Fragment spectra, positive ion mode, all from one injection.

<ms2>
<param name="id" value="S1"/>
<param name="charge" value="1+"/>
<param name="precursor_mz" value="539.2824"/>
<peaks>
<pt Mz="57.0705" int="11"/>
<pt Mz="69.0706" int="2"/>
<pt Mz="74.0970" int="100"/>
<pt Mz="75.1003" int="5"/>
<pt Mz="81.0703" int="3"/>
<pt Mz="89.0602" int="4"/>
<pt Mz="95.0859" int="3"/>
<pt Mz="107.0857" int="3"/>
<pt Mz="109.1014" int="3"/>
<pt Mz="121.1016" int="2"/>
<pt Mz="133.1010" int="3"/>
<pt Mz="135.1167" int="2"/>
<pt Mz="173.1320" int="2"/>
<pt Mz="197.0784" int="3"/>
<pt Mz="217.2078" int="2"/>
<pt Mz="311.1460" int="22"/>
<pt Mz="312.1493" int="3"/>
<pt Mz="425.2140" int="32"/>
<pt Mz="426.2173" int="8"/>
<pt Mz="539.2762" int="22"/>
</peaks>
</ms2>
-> C26H44NaO10+; most likely C26H44O10 as [M+Na]+. No structure assigned. Some main peaks are unassigned, so the spectrum may be mixed. RT = 9.9 min

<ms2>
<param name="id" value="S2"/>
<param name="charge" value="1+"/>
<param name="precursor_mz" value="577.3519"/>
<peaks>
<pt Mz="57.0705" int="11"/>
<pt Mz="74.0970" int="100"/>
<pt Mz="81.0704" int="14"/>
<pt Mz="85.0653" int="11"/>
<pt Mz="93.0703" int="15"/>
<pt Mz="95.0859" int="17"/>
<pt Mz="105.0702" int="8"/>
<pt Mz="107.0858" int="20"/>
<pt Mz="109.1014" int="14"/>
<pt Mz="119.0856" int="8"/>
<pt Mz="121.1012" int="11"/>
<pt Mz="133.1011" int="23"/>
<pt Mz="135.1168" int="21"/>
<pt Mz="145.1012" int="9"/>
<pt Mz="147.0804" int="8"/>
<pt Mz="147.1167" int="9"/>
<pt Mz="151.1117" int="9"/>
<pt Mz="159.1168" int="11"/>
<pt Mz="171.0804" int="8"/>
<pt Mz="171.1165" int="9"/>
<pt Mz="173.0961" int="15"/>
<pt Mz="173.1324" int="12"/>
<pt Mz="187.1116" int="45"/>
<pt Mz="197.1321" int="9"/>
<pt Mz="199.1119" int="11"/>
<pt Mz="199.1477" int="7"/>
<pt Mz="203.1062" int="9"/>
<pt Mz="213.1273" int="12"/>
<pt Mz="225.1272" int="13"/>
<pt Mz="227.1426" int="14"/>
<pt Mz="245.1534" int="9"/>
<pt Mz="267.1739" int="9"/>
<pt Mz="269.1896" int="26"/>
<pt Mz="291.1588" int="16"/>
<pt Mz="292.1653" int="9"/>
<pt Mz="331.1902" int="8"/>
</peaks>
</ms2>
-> Small ions: 173.0961 C12H13O+, 109.1014 C8H13+, 107.0858 C8H11+, 95.0859 C7H11+, 93.0703 C7H9+, 85.0653 C5H9O+, 81.0704 C6H9+, 74.0970 C4H12N+. RT = 9.9 min

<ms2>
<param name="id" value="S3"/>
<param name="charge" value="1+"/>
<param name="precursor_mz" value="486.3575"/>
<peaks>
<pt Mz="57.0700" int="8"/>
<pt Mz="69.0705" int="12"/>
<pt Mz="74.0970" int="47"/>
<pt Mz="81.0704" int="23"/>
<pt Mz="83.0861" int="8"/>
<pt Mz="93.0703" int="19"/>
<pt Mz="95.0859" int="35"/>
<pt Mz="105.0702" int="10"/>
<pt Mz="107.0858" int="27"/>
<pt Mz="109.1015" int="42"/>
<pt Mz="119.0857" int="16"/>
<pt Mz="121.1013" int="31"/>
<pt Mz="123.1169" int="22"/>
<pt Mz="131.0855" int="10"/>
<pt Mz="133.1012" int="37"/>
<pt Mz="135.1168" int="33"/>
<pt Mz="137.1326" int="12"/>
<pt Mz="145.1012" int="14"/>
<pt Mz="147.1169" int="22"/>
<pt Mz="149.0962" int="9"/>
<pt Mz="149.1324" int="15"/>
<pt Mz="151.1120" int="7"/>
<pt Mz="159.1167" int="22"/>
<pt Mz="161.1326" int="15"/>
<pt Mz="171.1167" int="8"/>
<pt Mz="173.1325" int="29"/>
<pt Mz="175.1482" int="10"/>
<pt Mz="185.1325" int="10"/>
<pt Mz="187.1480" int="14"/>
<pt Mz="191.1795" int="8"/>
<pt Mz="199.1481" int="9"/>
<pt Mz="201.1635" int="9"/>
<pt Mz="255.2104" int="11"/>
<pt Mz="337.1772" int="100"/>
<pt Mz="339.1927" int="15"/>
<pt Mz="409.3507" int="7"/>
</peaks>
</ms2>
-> Assigned ions: 109.1015 C8H13+, 107.0858 C8H11+, 95.0859 C7H11+, 81.0704 C6H9+. Ion formula C30H48NO4+; adduct and structure open. RT = 10.0 min

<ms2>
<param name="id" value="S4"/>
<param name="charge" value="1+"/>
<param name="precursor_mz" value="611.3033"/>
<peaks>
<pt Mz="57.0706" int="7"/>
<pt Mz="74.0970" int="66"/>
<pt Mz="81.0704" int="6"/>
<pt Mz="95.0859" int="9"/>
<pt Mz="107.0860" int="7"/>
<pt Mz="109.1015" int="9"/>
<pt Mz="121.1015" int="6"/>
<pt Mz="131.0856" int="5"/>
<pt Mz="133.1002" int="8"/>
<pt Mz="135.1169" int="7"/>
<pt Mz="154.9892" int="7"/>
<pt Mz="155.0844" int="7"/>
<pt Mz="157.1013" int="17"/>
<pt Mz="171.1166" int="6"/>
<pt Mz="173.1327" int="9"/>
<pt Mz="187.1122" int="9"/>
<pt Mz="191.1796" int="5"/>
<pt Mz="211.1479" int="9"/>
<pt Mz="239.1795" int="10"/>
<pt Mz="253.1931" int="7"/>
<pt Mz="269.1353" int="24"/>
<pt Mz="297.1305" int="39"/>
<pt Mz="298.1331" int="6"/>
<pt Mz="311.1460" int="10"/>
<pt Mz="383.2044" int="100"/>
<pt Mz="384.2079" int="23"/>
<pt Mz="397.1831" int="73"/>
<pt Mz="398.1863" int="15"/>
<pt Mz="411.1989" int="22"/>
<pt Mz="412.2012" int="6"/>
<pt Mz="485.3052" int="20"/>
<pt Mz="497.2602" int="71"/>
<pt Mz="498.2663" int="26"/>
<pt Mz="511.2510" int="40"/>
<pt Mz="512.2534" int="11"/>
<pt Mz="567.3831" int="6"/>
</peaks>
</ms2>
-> Small ions: 171.1166 C13H15+, 157.1013 C12H13+, 109.1015 C8H13+, 107.0860 C8H11+, 95.0859 C7H11+, 81.0704 C6H9+. RT = 10.0 min

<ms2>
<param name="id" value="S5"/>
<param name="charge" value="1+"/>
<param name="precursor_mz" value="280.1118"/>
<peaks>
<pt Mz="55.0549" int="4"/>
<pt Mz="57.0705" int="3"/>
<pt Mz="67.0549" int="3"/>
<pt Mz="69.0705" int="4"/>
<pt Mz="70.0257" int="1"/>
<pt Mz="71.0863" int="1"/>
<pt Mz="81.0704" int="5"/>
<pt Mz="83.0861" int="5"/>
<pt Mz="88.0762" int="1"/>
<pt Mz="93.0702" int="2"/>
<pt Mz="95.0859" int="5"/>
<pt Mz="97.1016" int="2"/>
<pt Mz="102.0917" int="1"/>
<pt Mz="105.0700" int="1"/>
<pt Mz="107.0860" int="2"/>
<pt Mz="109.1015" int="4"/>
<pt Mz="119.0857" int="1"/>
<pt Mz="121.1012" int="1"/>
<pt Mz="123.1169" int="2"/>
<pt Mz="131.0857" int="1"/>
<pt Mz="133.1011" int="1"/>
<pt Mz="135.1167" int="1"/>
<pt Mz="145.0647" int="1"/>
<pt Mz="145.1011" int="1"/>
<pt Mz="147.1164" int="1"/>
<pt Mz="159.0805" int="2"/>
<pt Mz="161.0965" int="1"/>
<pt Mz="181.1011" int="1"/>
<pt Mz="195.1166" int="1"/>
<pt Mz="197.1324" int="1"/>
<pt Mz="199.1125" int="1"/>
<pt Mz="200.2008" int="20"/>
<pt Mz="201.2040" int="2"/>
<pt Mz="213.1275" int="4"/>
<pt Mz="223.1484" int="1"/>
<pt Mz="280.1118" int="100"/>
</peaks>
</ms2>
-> Small ions: 159.0805 C11H11O+, 109.1015 C8H13+, 107.0860 C8H11+, 97.1016 C7H13+, 95.0859 C7H11+, 93.0702 C7H9+, 83.0861 C6H11+, 81.0704 C6H9+. RT = 10.0 min

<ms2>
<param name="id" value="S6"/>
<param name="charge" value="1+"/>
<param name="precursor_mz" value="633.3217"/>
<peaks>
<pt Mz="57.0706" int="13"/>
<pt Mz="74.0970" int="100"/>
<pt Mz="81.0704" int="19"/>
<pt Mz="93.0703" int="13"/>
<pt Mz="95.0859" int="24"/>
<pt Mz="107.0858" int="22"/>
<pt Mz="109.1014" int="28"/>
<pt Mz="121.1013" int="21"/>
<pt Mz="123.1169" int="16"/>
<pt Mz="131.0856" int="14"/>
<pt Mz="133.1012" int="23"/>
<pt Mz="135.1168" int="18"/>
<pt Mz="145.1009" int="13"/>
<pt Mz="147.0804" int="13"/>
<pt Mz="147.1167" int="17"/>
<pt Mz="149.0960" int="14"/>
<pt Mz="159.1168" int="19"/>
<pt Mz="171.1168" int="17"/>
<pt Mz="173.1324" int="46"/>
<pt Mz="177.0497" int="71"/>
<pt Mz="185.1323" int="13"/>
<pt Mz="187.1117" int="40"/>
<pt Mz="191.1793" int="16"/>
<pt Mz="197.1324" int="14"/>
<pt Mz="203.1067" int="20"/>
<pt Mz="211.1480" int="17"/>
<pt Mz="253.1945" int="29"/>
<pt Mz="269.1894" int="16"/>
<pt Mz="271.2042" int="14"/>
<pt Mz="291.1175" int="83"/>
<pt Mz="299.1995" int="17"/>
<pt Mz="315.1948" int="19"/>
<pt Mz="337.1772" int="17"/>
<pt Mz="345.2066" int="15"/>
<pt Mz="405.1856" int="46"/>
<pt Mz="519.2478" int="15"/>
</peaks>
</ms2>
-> Small ions: 171.1168 C13H15+, 149.0960 C10H13O+, 109.1014 C8H13+, 107.0858 C8H11+, 95.0859 C7H11+, 93.0703 C7H9+, 81.0704 C6H9+, 74.0970 C4H12N+. RT = 10.0 min

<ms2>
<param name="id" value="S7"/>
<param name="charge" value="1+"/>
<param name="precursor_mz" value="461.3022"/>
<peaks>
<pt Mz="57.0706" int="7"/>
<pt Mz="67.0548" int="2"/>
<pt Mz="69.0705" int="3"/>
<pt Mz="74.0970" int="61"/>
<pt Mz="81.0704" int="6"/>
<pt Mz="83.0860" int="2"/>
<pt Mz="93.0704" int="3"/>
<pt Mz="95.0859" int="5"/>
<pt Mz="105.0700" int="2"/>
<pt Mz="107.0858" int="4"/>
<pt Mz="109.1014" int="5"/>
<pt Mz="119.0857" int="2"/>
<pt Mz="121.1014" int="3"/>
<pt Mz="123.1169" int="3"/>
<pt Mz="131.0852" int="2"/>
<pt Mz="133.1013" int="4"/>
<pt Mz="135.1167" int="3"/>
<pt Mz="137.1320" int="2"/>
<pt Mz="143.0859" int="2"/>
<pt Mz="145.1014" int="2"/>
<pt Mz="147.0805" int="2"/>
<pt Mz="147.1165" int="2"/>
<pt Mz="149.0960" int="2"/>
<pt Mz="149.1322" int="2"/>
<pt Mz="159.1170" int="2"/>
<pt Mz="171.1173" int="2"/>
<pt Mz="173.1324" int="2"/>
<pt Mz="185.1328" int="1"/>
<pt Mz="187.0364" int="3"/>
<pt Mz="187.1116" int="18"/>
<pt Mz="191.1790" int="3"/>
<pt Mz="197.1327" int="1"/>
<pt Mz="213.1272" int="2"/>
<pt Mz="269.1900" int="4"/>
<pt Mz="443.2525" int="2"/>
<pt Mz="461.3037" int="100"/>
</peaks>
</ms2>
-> Small ions: 109.1014 C8H13+, 107.0858 C8H11+, 95.0859 C7H11+, 93.0704 C7H9+, 81.0704 C6H9+, 74.0970 C4H12N+. RT = 10.2 min

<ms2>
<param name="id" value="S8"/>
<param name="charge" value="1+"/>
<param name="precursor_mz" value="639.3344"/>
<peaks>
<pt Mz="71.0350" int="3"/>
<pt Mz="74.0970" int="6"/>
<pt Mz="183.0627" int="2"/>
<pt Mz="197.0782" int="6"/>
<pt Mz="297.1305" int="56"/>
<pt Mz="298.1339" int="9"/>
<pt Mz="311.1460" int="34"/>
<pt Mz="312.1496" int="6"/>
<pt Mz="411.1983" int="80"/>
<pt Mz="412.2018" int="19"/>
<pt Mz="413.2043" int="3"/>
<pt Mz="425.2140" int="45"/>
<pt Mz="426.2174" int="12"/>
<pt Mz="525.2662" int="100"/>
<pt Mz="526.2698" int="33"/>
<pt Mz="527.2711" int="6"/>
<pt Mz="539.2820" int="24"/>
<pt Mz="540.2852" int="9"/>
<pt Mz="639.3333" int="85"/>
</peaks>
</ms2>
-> Peaks explained: 539.2820 C26H44NaO10+, 311.1460 C14H24NaO6+, 297.1305 C13H22NaO6+, 197.0782 C8H14NaO4+. C31H52NaO12+; most likely C31H52O12 as [M+Na]+. No structure assigned. RT = 10.2 min

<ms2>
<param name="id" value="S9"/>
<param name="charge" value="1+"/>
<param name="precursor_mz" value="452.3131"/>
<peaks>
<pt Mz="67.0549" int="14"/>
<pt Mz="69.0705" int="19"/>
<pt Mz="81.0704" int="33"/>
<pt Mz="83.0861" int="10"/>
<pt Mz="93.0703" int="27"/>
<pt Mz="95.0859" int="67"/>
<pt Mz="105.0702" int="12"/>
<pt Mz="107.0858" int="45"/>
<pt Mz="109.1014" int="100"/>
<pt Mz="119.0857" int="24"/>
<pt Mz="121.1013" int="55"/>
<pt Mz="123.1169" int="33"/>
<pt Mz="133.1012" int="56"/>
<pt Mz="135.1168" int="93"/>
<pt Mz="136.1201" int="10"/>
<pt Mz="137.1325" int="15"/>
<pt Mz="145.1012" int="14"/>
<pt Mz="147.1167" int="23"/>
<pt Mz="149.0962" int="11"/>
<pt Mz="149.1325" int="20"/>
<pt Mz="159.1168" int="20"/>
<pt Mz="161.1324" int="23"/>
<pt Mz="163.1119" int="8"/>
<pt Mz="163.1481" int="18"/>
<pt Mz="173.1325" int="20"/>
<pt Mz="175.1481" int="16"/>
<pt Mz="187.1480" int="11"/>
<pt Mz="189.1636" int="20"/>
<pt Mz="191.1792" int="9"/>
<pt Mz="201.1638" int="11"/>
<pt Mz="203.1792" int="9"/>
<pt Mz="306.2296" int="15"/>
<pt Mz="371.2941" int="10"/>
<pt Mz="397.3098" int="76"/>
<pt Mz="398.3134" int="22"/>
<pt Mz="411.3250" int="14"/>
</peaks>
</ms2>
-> Ion formula probably C24H47KNO4+. This ion alone may not settle the call. RT = 10.2 min

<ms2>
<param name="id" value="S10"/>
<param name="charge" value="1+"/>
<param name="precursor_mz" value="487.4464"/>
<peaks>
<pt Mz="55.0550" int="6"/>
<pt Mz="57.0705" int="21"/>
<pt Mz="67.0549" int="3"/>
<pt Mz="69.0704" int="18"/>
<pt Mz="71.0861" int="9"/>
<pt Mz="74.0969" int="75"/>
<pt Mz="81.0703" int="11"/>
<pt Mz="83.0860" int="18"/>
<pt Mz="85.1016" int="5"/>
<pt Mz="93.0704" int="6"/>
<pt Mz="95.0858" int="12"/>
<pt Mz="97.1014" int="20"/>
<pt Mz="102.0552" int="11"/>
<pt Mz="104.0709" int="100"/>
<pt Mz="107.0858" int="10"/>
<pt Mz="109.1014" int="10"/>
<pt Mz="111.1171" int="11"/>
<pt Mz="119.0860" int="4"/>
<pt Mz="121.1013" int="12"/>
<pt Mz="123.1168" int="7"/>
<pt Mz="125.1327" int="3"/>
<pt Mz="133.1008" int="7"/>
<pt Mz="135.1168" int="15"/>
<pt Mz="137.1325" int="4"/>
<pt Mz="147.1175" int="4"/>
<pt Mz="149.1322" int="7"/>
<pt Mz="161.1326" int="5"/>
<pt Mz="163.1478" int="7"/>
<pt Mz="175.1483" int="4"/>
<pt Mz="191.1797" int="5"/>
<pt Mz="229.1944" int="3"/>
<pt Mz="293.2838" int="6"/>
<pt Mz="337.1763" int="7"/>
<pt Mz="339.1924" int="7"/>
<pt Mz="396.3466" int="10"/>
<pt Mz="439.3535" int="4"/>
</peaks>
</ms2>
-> Formula candidates: C28H59N2O4+ 0.66. Assuming C28H59N2O4+: peaks explained: 104.0709 C4H10NO2+, 74.0969 C4H12N+, 57.0705 C4H9+. RT = 10.2 min

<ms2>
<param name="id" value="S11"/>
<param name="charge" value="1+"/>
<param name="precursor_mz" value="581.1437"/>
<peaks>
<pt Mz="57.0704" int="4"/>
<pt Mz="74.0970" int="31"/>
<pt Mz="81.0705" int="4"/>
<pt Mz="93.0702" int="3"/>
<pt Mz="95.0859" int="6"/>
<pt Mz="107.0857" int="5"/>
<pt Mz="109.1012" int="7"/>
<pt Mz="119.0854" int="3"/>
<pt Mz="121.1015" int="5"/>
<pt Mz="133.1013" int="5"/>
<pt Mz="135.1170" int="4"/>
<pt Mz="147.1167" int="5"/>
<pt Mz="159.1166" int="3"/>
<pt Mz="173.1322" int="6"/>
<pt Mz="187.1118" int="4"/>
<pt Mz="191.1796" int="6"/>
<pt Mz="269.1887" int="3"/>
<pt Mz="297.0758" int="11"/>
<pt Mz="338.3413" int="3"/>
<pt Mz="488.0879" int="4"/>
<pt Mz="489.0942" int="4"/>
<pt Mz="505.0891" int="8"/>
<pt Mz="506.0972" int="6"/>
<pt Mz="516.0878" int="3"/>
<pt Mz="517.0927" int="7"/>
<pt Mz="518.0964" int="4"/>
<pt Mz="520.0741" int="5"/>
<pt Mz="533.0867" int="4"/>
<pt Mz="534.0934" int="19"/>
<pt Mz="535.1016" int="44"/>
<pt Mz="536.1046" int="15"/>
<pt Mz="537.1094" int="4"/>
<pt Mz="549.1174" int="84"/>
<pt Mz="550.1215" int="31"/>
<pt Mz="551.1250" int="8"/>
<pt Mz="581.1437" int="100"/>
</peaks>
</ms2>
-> Assigned ions: 549.1174 C32H21O9+, 517.0927 C31H17O8+, 297.0758 C17H13O5+. Ion formula probably C33H25O10+. RT = 10.2 min

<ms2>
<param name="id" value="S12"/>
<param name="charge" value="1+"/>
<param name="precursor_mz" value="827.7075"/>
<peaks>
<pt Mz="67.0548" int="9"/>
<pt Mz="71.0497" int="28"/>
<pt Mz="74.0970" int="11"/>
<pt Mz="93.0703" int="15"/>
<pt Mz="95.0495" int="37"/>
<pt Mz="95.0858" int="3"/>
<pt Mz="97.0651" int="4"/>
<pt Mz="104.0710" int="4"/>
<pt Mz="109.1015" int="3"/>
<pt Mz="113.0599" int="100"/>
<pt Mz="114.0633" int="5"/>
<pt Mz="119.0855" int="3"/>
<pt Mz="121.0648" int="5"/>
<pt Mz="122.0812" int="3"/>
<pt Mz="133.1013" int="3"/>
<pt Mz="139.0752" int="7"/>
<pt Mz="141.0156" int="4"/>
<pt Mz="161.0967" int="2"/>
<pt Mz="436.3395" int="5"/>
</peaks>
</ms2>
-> C48H95N2O8+; most likely C24H47NO4 as [2M+H]+. No structure assigned. This ion alone may not settle the call. RT = 10.2 min

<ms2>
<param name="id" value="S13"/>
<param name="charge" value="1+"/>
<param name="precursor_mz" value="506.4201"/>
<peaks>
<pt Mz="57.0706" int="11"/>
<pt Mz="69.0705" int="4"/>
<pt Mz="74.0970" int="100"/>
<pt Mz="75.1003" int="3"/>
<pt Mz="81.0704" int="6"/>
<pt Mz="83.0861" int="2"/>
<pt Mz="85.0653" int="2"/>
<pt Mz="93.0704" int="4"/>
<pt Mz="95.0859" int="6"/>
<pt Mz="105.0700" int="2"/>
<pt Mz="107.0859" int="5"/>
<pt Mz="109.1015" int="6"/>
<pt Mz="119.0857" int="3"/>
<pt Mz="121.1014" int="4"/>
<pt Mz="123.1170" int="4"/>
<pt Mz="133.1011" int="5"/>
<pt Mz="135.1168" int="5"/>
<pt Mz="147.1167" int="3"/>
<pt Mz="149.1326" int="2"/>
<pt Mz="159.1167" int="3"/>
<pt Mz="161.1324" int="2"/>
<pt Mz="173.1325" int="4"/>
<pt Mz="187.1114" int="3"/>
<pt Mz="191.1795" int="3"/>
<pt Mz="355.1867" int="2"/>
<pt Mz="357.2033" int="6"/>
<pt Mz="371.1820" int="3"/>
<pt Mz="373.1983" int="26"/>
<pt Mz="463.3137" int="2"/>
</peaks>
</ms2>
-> Assigned ions: 95.0859 C7H11+, 57.0706 C4H9+. Ion formula probably C31H56NO4+. RT = 10.2 min

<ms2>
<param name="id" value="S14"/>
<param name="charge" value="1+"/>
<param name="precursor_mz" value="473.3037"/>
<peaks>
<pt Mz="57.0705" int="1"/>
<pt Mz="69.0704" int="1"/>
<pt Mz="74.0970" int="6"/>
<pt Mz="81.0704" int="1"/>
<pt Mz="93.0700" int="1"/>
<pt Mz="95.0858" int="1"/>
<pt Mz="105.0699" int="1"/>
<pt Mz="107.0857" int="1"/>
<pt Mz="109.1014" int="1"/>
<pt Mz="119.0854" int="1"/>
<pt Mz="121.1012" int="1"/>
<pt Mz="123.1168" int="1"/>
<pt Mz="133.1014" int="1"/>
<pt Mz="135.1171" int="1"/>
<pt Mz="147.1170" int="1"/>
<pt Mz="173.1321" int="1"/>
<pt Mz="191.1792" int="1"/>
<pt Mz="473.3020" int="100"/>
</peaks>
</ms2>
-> Ion formula probably C30H42NaO3+. This ion alone may not settle the call. RT = 10.2 min

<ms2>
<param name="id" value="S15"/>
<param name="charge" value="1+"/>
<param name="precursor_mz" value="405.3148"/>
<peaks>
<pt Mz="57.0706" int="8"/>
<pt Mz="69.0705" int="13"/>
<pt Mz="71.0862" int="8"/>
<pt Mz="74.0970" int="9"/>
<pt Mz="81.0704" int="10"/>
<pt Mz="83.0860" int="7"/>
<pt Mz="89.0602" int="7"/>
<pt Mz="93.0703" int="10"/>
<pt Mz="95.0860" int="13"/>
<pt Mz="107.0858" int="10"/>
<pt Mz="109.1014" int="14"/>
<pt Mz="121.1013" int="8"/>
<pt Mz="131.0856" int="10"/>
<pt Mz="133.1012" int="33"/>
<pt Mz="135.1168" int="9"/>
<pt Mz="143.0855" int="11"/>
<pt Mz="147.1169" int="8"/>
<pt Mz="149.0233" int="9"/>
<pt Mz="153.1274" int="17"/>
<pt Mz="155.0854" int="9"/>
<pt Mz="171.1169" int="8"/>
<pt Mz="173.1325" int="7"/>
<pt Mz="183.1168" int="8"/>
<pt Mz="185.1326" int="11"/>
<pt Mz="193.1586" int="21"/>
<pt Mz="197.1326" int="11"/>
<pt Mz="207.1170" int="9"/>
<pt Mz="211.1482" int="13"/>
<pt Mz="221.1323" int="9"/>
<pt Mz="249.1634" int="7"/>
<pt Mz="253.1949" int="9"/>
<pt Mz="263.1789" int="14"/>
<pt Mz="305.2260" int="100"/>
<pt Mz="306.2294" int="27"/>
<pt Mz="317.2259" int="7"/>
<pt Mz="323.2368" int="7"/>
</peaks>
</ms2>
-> Formula candidates: C29H41O+ 0.78. Assuming C29H41O+: main product ions: 305.2260 C23H29+, 263.1789 C20H23+, 193.1586 C13H21O+, 153.1274 C10H17O+, 109.1014 C8H13+, 69.0705 C5H9+. RT = 10.2 min

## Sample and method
Source given for the study: environmental samples
Acquired on: Q Exactive HF
Preparation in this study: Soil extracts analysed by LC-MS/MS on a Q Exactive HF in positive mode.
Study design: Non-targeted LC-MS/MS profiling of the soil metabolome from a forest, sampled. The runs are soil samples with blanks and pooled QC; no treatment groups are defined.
Sample metadata: material: forest soil; setting: forest; method: positive mode LC-MS/MS, Q Exactive HF
Dataset: Tuebingen Forest Soil Meta-Metabolome
